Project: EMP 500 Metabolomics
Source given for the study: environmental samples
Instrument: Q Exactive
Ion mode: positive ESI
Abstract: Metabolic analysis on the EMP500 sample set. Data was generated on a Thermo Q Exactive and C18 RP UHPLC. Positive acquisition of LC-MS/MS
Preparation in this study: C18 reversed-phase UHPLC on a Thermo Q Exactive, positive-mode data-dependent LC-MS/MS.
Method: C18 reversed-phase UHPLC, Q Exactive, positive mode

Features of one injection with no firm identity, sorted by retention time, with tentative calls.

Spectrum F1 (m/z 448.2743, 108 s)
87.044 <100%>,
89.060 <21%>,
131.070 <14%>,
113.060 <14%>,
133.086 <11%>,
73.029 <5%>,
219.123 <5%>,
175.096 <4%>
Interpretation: Tentative composition C18H42NO11+. (p = 0.66).
Assigned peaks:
73.029: C3H5O2+
87.044: C4H7O2+
89.060: C4H9O2+
113.060: C6H9O2+
131.070: C6H11O3+
175.096: C8H15O4+
219.123: C10H19O5+

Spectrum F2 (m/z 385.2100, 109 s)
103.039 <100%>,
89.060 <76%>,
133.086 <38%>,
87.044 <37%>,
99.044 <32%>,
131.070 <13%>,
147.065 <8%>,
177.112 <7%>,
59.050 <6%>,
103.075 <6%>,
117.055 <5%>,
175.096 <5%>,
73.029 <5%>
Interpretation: Fragments with one fitting formula: 131.070 C6H11O3+, 117.055 C5H9O3+, 103.039 C4H7O3+, 99.044 C5H7O2+, 89.060 C4H9O2+, 87.044 C4H7O2+, 59.050 C3H7O+.

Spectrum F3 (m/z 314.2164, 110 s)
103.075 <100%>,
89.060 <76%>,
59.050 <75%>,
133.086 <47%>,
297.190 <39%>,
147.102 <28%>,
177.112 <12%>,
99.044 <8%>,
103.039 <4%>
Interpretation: [M+NH4]+ of C13H28O7, probably hexaethylene glycol monomethyl ether, COCCOCCOCCOCCOCCOCCO. (p = 0.78).
Assigned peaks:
59.050: C3H7O+
89.060: C4H9O2+
99.044: C5H7O2+
103.039: C4H7O3+
103.075: C5H11O2+ from *CCOCCOC
147.102: C7H15O3+ from *CCOCCOCCOC
297.190: C13H29O7+ (loss of NH3)
Candidates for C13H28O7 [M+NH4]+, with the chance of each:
hexaethylene glycol monomethyl ether, COCCOCCOCCOCCOCCOCCO (0.78)
none of these (0.22)

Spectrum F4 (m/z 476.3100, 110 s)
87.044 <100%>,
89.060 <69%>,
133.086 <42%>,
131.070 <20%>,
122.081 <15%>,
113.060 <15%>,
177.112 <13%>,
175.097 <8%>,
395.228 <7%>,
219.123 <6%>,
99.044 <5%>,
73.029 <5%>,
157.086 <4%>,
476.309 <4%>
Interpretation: Fragments with one fitting formula: 131.070 C6H11O3+, 122.081 C4H12NO3+, 113.060 C6H9O2+, 89.060 C4H9O2+, 87.044 C4H7O2+.

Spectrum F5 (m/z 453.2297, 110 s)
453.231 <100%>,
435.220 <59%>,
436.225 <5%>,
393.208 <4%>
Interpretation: Tentative composition C28H29N4O2+.

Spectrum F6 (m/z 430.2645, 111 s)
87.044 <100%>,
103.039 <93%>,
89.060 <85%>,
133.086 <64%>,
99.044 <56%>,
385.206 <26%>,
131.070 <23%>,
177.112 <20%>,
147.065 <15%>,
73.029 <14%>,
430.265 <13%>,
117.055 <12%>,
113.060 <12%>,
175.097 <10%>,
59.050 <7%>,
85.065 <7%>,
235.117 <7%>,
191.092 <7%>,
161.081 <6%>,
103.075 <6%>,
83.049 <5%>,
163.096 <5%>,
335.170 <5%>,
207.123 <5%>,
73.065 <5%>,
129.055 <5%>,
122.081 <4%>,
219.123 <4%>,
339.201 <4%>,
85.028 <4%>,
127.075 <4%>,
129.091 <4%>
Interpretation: [M+NH4]+ of C18H36O10; best candidate, uncertain: CCOC(=O)COCCOCCOCCOCCOCCOCCOCCO. (p = 0.66).
Assigned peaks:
59.050: C3H7O+
73.029: C3H5O2+
73.065: C4H9O+
83.049: C5H7O+
85.028: C4H5O2+
85.065: C5H9O+
87.044: C4H7O2+
89.060: C4H9O2+
99.044: C5H7O2+
103.039: C4H7O3+
103.075: C5H11O2+
113.060: C6H9O2+
117.055: C5H9O3+
127.075: C7H11O2+
129.055: C6H9O3+
129.091: C7H13O2+
131.070: C6H11O3+
147.065: C6H11O4+
161.081: C7H13O4+
163.096: C7H15O4+
175.097: C8H15O4+
177.112: C8H17O4+
191.092: C8H15O5+
207.123: C9H19O5+
219.123: C10H19O5+
235.117: C10H19O6+
335.170: C15H27O8+ (loss of C3H13NO2)
339.201: C15H31O8+ (loss of C3H9NO2)
385.206: C16H33O10+ (loss of C2H7N)
430.265: C18H40NO10+ precursor
Candidates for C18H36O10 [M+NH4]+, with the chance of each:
CCOC(=O)COCCOCCOCCOCCOCCOCCOCCO (0.66)
COC(=O)CCOCCOCCOCCOCCOCCOCCOCCO (0.05)
none of these (0.29)

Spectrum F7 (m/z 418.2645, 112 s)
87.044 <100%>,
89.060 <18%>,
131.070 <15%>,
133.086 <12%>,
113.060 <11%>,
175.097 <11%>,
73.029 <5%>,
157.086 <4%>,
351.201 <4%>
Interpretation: [M+NH4]+ of C17H36O10; a weak lead is COC(O)COCCOCCOCCOCCOCCOCCOCCO or something close to it. (p = 0.51).
Assigned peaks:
73.029: C3H5O2+
87.044: C4H7O2+
89.060: C4H9O2+
113.060: C6H9O2+
131.070: C6H11O3+
157.086: C8H13O3+
175.097: C8H15O4+
351.201: C16H31O8+ (loss of CH9NO2)
Candidates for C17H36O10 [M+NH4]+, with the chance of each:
COC(O)COCCOCCOCCOCCOCCOCCOCCO (0.17)
none of these (0.83)

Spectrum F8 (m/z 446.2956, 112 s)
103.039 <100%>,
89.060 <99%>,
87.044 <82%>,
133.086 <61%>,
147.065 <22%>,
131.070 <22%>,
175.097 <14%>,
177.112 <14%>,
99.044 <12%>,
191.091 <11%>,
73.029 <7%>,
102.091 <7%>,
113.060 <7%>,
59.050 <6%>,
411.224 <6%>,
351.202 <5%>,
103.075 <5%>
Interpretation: Likely formula C19H40O10 ([M+NH4]+, ion C19H44NO10+). Likely class: Organooxygen compounds. (p = 0.81).
Assigned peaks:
59.050: C3H7O+
73.029: C3H5O2+
87.044: C4H7O2+
89.060: C4H9O2+
99.044: C5H7O2+
103.039: C4H7O3+
103.075: C5H11O2+
113.060: C6H9O2+
131.070: C6H11O3+
147.065: C6H11O4+
175.097: C8H15O4+
177.112: C8H17O4+
191.091: C8H15O5+
351.202: C16H31O8+ (loss of C3H13NO2)
Candidates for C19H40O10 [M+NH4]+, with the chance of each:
nonaethylene glycol monomethyl ether, COCCOCCOCCOCCOCCOCCOCCOCCOCCO (0.46)
none of these (0.54)

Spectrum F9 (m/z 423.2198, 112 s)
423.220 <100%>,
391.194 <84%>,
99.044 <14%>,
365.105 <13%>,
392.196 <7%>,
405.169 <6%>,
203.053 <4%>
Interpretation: Likely formula C17H36O10 ([M+Na]+, ion C17H36NaO10+). Another ion of the same compound would help confirm this. (p = 0.72).
Assigned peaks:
99.044: C5H7O2+
203.053: C6H12NaO6+
391.194: C16H32NaO9+ (loss of CH4O)
423.220: C17H36NaO10+ precursor

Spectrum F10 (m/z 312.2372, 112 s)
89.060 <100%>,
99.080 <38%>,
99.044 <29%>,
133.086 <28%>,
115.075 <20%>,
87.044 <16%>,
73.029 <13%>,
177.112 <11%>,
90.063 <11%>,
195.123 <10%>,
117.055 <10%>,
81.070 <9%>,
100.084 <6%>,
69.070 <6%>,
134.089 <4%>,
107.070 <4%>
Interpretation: Fragments with one fitting formula: 99.080 C6H11O+, 99.044 C5H7O2+, 89.060 C4H9O2+, 87.044 C4H7O2+, 81.070 C6H9+, 73.029 C3H5O2+, 69.070 C5H9+.

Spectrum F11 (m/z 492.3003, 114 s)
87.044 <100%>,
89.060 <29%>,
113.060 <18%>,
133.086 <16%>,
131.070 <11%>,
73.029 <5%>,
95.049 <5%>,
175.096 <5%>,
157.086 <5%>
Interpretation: [M+NH4]+ of C20H42O12; a weak lead is OCCOCCOCCOCCOCCOOCCOCCOCCOCCOCCO or something close to it. (p = 0.52).
Assigned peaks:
73.029: C3H5O2+
87.044: C4H7O2+
89.060: C4H9O2+
95.049: C6H7O+
113.060: C6H9O2+
131.070: C6H11O3+
157.086: C8H13O3+
175.096: C8H15O4+
Candidates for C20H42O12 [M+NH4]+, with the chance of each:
OCCOCCOCCOCCOCCOOCCOCCOCCOCCOCCO (0.20)
none of these (0.80)

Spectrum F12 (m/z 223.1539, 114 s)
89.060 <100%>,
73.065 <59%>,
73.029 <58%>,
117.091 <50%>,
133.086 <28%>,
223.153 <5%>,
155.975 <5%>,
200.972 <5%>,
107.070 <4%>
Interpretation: [M+H]+ of C10H22O5; a weak lead is 3,6,9,12-Tetraoxatetradecan-1-ol, CCOCCOCCOCCOCCO or something close to it. (p = 0.51).
Assigned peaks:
73.029: C3H5O2+
73.065: C4H9O+
89.060: C4H9O2+
107.070: C4H11O3+
117.091: C6H13O2+
223.153: C10H23O5+ precursor
Candidates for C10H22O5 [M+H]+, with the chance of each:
3,6,9,12-Tetraoxatetradecan-1-ol, CCOCCOCCOCCOCCO (0.45)
none of these (0.55)

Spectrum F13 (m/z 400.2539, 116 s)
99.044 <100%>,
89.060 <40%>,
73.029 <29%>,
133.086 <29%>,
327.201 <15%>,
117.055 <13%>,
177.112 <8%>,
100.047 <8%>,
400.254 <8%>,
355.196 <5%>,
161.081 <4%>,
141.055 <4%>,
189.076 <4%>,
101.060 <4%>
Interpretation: [M+NH4]+ of C17H34O9; best candidate, uncertain: CCOC(=O)CCOCCOCCOCCOCCOCCOCCO. (p = 0.55).
Assigned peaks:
73.029: C3H5O2+
89.060: C4H9O2+
99.044: C5H7O2+
101.060: C5H9O2+
117.055: C5H9O3+
141.055: C7H9O3+
161.081: C7H13O4+
177.112: C8H17O4+
189.076: C8H13O5+
327.201: C14H31O8+ (loss of C3H7NO)
355.196: C15H31O9+ (loss of C2H7N)
400.254: C17H38NO9+ precursor
Candidates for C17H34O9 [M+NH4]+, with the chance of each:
CCOC(=O)CCOCCOCCOCCOCCOCCOCCO (0.55)
none of these (0.45)

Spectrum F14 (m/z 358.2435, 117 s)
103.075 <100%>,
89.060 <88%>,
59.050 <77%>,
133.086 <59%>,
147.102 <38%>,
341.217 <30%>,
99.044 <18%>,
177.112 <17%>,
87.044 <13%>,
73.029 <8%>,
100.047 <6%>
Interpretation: [M+NH4]+ of C15H32O8, probably COCCOCCOCCOCCOCCOCCOCCO. Likely class: Organooxygen compounds. (p = 0.78).
Assigned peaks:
59.050: C3H7O+
73.029: C3H5O2+
87.044: C4H7O2+
89.060: C4H9O2+
99.044: C5H7O2+
103.075: C5H11O2+ from *CCOCCOC
147.102: C7H15O3+ from *CCOCCOCCOC
177.112: C8H17O4+
341.217: C15H33O8+ (loss of NH3)
Candidates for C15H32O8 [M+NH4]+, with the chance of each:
COCCOCCOCCOCCOCCOCCOCCO (0.78)
none of these (0.22)

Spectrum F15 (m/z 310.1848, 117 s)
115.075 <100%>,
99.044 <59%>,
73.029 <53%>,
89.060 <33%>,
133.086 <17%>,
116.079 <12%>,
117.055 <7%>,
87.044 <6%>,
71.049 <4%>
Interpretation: Tentative composition C13H28NO7+. A better scan would help confirm this. (p = 0.66).
Assigned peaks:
71.049: C4H7O+
73.029: C3H5O2+
87.044: C4H7O2+
89.060: C4H9O2+
99.044: C5H7O2+
115.075: C6H11O2+
117.055: C5H9O3+
